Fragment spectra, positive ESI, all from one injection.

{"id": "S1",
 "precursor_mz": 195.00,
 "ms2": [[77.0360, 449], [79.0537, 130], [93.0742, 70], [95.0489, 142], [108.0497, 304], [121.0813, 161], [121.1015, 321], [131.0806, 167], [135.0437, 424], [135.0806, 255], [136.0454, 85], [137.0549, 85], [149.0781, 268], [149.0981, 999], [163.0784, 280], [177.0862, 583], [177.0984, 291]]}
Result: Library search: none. Formula: undetermined. tR 6.0 min.

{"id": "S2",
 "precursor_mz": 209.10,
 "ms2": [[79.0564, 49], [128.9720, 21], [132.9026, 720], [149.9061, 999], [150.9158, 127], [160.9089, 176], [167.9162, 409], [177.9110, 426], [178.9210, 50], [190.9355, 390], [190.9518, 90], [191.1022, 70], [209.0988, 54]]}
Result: Reads as inorganic or metal-containing ion. tR 6.0 min.

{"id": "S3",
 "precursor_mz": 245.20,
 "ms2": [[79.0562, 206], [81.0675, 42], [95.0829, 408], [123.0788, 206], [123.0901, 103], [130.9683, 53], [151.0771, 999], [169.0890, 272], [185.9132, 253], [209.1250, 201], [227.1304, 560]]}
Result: Reads as inorganic or metal-containing ion. This scan alone may not settle the call. tR 6.0 min.

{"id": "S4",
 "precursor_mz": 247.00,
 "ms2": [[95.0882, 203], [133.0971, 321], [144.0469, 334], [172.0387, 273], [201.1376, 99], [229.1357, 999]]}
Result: Reads as inorganic or metal-containing ion. This scan alone may not settle the call. tR 6.0 min.

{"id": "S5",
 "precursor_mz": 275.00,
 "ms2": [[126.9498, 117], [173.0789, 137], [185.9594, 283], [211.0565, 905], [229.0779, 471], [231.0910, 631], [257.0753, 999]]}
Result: Reads as inorganic or metal-containing ion. This scan alone may not settle the call. tR 6.0 min.

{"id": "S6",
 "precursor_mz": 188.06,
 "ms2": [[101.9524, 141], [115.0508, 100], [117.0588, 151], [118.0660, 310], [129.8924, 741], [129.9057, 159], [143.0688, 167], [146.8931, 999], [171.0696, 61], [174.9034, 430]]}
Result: Reads as inorganic or metal-containing ion. tR 6.0 min.

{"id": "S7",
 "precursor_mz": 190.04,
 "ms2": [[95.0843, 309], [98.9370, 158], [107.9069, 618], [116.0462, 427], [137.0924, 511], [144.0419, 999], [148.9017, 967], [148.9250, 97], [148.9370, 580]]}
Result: Reads as inorganic or metal-containing ion. This scan alone may not settle the call. tR 6.0 min.

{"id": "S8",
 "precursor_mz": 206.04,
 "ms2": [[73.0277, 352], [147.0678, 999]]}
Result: Reads as siloxane background ion. tR 6.0 min.

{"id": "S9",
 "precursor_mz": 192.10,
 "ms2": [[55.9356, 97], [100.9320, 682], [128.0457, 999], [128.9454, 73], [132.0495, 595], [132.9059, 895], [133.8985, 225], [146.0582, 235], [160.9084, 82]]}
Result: Reads as inorganic or metal-containing ion. This scan alone may not settle the call. tR 6.0 min.

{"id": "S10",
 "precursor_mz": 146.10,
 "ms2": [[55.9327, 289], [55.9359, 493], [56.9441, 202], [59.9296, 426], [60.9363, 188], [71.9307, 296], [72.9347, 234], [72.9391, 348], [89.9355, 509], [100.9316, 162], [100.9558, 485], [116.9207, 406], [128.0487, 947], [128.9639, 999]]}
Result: Reads as inorganic or metal-containing ion. This scan alone may not settle the call. tR 6.0 min.

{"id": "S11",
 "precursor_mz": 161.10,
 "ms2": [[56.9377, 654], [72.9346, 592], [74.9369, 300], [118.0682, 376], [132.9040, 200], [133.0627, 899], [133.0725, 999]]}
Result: Reads as inorganic or metal-containing ion. This scan alone may not settle the call. tR 6.0 min.

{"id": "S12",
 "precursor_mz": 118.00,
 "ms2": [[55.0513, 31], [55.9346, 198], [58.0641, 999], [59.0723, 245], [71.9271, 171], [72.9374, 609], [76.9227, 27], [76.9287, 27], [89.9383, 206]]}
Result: Reads as inorganic or metal-containing ion. tR 6.0 min.

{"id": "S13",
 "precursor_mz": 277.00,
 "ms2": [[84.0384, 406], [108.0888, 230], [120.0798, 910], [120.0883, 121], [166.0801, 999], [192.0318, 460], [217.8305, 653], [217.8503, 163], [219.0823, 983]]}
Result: Reads as inorganic or metal-containing ion. This scan alone may not settle the call. tR 6.0 min.

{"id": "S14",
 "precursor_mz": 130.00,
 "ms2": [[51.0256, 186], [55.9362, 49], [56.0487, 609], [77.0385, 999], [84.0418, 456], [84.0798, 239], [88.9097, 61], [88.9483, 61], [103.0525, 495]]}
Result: Reads as inorganic or metal-containing ion. This scan alone may not settle the call. tR 6.0 min.

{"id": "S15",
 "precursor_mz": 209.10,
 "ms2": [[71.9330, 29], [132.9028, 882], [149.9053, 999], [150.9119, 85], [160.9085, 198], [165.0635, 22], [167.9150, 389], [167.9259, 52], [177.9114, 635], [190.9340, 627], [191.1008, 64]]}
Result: Reads as inorganic or metal-containing ion. tR 6.0 min.

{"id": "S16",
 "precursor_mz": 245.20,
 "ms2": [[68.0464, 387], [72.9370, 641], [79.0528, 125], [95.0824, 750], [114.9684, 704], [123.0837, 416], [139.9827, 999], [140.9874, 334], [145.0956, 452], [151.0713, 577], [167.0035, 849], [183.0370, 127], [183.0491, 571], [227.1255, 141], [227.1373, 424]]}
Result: Reads as inorganic or metal-containing ion. This scan alone may not settle the call. tR 6.0 min.

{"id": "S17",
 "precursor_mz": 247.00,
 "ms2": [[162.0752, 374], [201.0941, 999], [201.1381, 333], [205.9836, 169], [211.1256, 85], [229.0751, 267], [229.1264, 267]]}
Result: Reads as inorganic or metal-containing ion. This scan alone may not settle the call. tR 6.0 min.

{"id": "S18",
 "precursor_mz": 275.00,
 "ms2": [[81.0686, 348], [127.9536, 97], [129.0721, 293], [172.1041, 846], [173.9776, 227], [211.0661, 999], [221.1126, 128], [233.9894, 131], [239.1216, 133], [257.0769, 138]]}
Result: Reads as inorganic or metal-containing ion. This scan alone may not settle the call. tR 6.0 min.

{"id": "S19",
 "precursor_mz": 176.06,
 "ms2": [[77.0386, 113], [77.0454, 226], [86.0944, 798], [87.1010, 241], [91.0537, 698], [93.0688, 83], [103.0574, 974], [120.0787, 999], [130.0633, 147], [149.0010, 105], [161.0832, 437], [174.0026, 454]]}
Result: Reads as inorganic or metal-containing ion. This scan alone may not settle the call. tR 6.0 min.

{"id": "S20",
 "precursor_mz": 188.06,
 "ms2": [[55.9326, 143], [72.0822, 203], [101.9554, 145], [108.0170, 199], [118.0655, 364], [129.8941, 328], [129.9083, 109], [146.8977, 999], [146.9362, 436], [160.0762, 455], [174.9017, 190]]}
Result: Reads as inorganic or metal-containing ion. This scan alone may not settle the call. tR 6.1 min.

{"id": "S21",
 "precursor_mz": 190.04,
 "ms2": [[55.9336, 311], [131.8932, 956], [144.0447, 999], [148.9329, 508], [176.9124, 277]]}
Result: Reads as inorganic or metal-containing ion. This scan alone may not settle the call. tR 6.1 min.

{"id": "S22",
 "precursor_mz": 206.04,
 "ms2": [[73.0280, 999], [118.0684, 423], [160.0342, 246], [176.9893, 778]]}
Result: Reads as siloxane background ion. This scan alone may not settle the call. tR 6.1 min.

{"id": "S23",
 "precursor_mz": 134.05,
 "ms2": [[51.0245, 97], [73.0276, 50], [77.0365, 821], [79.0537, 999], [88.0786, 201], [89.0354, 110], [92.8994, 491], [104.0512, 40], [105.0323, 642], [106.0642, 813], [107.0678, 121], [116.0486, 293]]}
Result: Reads as inorganic or metal-containing ion. This scan alone may not settle the call. tR 6.1 min.

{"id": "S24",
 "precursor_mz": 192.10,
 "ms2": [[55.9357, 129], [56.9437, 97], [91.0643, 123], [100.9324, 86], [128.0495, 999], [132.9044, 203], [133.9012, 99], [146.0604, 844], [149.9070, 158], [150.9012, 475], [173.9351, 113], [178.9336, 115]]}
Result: Reads as inorganic or metal-containing ion. This scan alone may not settle the call. tR 6.1 min.

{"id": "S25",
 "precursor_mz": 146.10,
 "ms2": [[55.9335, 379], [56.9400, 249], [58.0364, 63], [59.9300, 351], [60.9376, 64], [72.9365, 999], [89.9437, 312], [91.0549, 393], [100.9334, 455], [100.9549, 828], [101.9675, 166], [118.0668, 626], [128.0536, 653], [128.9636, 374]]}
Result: Reads as inorganic or metal-containing ion. This scan alone may not settle the call. tR 6.1 min.

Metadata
Organism: Mus musculus
MS platform: ABI Sciex 5600 TripleTOF
Study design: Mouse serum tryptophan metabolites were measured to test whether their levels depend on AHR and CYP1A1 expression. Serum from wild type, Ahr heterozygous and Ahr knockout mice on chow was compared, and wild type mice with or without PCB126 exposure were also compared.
Material: serum
Genotype: wild type
Treatment: none (chow diet)
Run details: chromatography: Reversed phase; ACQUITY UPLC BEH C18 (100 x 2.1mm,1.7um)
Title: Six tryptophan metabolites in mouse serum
